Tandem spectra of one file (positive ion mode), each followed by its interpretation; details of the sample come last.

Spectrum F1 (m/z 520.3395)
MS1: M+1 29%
over 50%:
104.1076 [C5H14NO+] / 184.0738 [C5H15NO4P+] / 520.3417 [C26H51NO7P+ precursor]
10 to 50%:
81.0332 [C5H5O+]
up to 10%:
502.3352 [C26H49NO6P+ (H2O lost)]
Call: Probably LPC 18:2, C26H50NO7P, as [M+H]+. Estimated probability 0.78. Observed at 4.4 min. Collision energy 20.

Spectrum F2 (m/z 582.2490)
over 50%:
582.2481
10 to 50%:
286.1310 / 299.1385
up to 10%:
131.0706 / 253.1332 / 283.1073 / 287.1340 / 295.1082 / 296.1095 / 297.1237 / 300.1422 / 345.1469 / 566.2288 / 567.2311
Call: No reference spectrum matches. No confident formula. Observed at 4.3 min. Collision energy 20.

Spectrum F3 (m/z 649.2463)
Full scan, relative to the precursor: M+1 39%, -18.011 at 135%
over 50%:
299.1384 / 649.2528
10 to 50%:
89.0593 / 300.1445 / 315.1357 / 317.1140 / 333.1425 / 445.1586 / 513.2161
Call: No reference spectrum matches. Tentative formulas, best first: C27H41N2O16+, score 0.33. Fragments with one fitting formula: 89.0593 C4H9O2+. Observed at 4.3 min. Collision energy 20.

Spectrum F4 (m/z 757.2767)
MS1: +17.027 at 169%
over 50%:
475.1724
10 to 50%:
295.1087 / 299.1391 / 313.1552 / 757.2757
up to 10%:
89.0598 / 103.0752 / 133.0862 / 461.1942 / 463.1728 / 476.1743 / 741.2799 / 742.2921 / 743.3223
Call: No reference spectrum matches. Tentative formulas, best first: C42H42N2NaO10+, score 0.16. Fragments with one fitting formula: 89.0598 C4H9O2+. Observed at 4.4 min. Collision energy 20.

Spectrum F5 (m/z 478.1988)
over 50%:
269.1293 [C16H17N2O2+] / 478.1952 [C26H28N3O6+ precursor]
10 to 50%:
297.1248 [C17H17N2O3+] / 459.1788 / 476.2149
Call: Tentative composition C26H28N3O6+. Estimated probability 0.90. Observed at 4.3 min. Collision energy 20.

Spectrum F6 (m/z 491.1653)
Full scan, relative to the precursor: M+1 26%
over 50%:
491.1681 [C23H27N2O10+ precursor]
10 to 50%:
269.1278 [C16H17N2O2+] / 297.1227 [C17H17N2O3+] / 315.1320 / 473.1597 [C23H25N2O9+ (H2O lost)]
up to 10%:
215.1191 [C13H15N2O+] / 314.1756 [C19H24NO3+] / 359.1504 [C20H23O6+]
Call: Tentative composition C23H27N2O10+. Estimated probability 0.53. Observed at 4.4 min. Collision energy 20.

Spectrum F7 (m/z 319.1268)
over 50%:
241.0943 / 255.1134 [C15H15N2O2+ (CH2O2 + H2O lost)] / 256.0965 [C15H14NO3+ (CH5NO2 lost)] / 283.1096 [C16H15N2O3+ (2 H2O lost)] / 301.1200 [C16H17N2O4+ (H2O lost)] / 302.1035 [C16H16NO5+ (NH3 lost)]
Call: Likely formula C16H18N2O5 ([M+H]+, ion C16H19N2O5+). Estimated probability 0.87. Observed at 4.3 min. Collision energy 20.
Candidates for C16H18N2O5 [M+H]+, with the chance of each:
- C=CC1=C(C)C(=O)NC1=CC1(O)NC(=O)C(CCC(=O)O)=C1C, p=16%
- C=CC1=C(C)C(=O)NC1(O)C=C1NC(=O)C(CCC(=O)O)=C1C, p=15%
- C=CC1=C(C)C(O)(C=C2NC(=O)C(CCC(=O)O)=C2C)NC1=O, p=12%
- C=CC1=C(C)C(=CC2(O)NC(=O)C(CCC(=O)O)=C2C)NC1=O, p=12%
- none of these, p=45%

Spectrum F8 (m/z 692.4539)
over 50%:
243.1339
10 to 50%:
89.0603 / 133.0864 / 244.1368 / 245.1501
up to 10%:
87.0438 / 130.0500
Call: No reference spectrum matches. No confident formula. Fragments with one fitting formula: 89.0603 C4H9O2+, 87.0438 C4H7O2+. The spectrum may be mixed. Observed at 4.3 min. Collision energy 20.

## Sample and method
Organism: Homo sapiens
Instrument: Bruker Impact II QqTOF
Clinical group: decompensated NAFLD-related cirrhosis
Method: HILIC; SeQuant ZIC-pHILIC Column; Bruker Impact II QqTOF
Material: serum
Run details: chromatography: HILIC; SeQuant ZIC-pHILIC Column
Title: Cirrhosis-related metabolomics study
